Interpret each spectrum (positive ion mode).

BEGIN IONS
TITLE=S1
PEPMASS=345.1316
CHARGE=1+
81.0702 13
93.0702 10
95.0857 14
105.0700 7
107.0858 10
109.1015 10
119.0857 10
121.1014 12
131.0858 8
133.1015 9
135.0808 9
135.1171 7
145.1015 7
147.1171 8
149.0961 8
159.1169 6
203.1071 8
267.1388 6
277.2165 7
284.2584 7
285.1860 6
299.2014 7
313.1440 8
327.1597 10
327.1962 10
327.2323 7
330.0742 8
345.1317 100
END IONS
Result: Ion formula probably C17H22NaO6+. Observed at 9.5 min.
Assigned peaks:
  m/z 81.0702 C6H9+
  m/z 93.0702 C7H9+
  m/z 95.0857 C7H11+
  m/z 105.0700 C8H9+
  m/z 107.0858 C8H11+
  m/z 109.1015 C8H13+
  m/z 119.0857 C9H11+
  m/z 121.1014 C9H13+
  m/z 131.0858 C10H11+
  m/z 133.1015 C10H13+
  m/z 135.0808 C9H11O+
  m/z 135.1171 C10H15+
  m/z 145.1015 C11H13+
  m/z 147.1171 C11H15+
  m/z 149.0961 C10H13O+
  m/z 159.1169 C12H15+
  m/z 203.1071 C13H15O2+
  m/z 345.1317 C17H22NaO6+ precursor

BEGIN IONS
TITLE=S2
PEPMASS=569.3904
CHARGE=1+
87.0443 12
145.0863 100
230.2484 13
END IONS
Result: Ion formula probably C28H57O11+. Another ion of the same compound would help confirm this. Observed at 9.6 min.
Assigned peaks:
  m/z 87.0443 C4H7O2+
  m/z 145.0863 C7H13O3+

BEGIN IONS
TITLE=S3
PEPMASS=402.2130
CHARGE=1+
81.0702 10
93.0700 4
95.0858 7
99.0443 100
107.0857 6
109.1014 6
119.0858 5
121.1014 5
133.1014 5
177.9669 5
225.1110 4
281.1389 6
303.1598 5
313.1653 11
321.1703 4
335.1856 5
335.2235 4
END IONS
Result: Likely formula C19H28O8 ([M+NH4]+, ion C19H32NO8+). Observed at 9.8 min.
Assigned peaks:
  m/z 81.0702 C6H9+
  m/z 93.0700 C7H9+
  m/z 95.0858 C7H11+
  m/z 99.0443 C5H7O2+
  m/z 107.0857 C8H11+
  m/z 109.1014 C8H13+
  m/z 119.0858 C9H11+
  m/z 121.1014 C9H13+
  m/z 133.1014 C10H13+
  m/z 281.1389 C15H21O5+
  m/z 303.1598 C18H23O4+ (CH9NO4 lost)
  m/z 313.1653 C16H25O6+ (C3H7NO2 lost)
  m/z 321.1703 C18H25O5+ (CH7NO3 lost)
Ranked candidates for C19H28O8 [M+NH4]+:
  0.13 C=CC(=O)OCCOC(=O)CCCCCCCC(=O)OCCOC(=O)C=C (in silico)
  0.05 Artesunate, CC1CCC2C(C)C(OC(=O)CCC(=O)O)OC3OC4(C)CCC1C32OO4
  0.03 CC(C)(C1CCC(C(=O)O)C(C(=O)O)C1)C1CCC(C(=O)O)C(C(=O)O)C1
  0.79 something else

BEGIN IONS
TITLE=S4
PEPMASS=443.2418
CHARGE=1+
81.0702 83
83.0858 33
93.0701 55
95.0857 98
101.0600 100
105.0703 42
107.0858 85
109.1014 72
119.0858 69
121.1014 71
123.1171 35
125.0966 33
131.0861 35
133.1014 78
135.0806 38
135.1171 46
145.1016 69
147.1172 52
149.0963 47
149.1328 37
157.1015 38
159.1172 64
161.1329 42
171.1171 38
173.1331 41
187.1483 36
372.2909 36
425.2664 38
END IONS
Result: Low-mass fragments fit 173.1331 C13H17+, 171.1171 C13H15+, 161.1329 C12H17+, 159.1172 C12H15+, 157.1015 C12H13+, 149.1328 C11H17+, 149.0963 C10H13O+, 147.1172 C11H15+, 145.1016 C11H13+, 135.1171 C10H15+, 135.0806 C9H11O+, 133.1014 C10H13+, 131.0861 C10H11+, 125.0966 C8H13O+, 123.1171 C9H15+, 121.1014 C9H13+, 119.0858 C9H11+, 109.1014 C8H13+, 107.0858 C8H11+, 105.0703 C8H9+, 101.0600 C5H9O2+, 95.0857 C7H11+, 93.0701 C7H9+, 83.0858 C6H11+, 81.0702 C6H9+. Ranked ion formulas (unconfirmed): C19H40O9P+, score 0.41. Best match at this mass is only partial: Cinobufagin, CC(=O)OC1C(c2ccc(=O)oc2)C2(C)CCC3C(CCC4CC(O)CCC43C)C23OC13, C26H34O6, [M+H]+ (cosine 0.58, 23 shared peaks). Observed at 9.9 min.

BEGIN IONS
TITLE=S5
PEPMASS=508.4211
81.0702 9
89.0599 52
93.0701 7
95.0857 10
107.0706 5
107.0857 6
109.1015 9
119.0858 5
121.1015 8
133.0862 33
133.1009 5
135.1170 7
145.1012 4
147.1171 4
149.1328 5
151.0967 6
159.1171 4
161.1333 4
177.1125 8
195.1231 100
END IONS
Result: Ion formula probably C27H58NO7+. Another ion of the same compound would help confirm this. Observed at 11.2 min.
Assigned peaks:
  m/z 81.0702 C6H9+
  m/z 93.0701 C7H9+
  m/z 95.0857 C7H11+
  m/z 107.0706 C4H11O3+
  m/z 107.0857 C8H11+
  m/z 109.1015 C8H13+
  m/z 119.0858 C9H11+
  m/z 121.1015 C9H13+
  m/z 133.1009 C10H13+
  m/z 135.1170 C10H15+
  m/z 145.1012 C11H13+
  m/z 147.1171 C11H15+
  m/z 149.1328 C11H17+
  m/z 151.0967 C6H15O4+
  m/z 159.1171 C12H15+
  m/z 161.1333 C12H17+
  m/z 195.1231 C8H19O5+

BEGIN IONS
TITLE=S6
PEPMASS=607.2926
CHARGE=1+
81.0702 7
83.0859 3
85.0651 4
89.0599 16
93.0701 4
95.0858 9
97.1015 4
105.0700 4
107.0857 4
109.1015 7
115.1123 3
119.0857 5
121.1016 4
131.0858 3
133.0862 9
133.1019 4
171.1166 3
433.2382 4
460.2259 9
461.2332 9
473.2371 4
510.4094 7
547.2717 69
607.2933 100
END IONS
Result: Ion formula probably C36H39N4O5+. Class: Tetrapyrroles and derivatives. Observed at 11.9 min.
Assigned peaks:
  m/z 81.0702 C6H9+
  m/z 83.0859 C6H11+
  m/z 85.0651 C5H9O+
  m/z 93.0701 C7H9+
  m/z 95.0858 C7H11+
  m/z 97.1015 C7H13+
  m/z 105.0700 C8H9+
  m/z 107.0857 C8H11+
  m/z 109.1015 C8H13+
  m/z 115.1123 C7H15O+
  m/z 119.0857 C9H11+
  m/z 121.1016 C9H13+
  m/z 131.0858 C10H11+
  m/z 133.1019 C10H13+
  m/z 171.1166 C13H15+
  m/z 547.2717 C34H35N4O3+ (C2H4O2 lost)
  m/z 607.2933 C36H39N4O5+ precursor

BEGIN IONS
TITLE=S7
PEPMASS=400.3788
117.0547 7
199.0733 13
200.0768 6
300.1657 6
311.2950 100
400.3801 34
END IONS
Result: [M]+ of C24H50NO3; a weak lead is 2-hydroxyethyl-dimethyl-(2-octadecanoyloxyethyl)azanium, CCCCCCCCCCCCCCCCCC(=O)OCC[N+](C)(C)CCO or something close to it. Observed at 12.9 min.
Assigned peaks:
  m/z 117.0547 C5H9O3+
  m/z 311.2950 C20H39O2+ (C4H11NO lost)
  m/z 400.3801 C24H50NO3+ precursor
Ranked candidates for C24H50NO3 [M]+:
  0.53 2-hydroxyethyl-dimethyl-(2-octadecanoyloxyethyl)azanium, CCCCCCCCCCCCCCCCCC(=O)OCC[N+](C)(C)CCO
  0.47 something else

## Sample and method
Source given for the study: environmental samples
Instrument: Q Exactive
Preparation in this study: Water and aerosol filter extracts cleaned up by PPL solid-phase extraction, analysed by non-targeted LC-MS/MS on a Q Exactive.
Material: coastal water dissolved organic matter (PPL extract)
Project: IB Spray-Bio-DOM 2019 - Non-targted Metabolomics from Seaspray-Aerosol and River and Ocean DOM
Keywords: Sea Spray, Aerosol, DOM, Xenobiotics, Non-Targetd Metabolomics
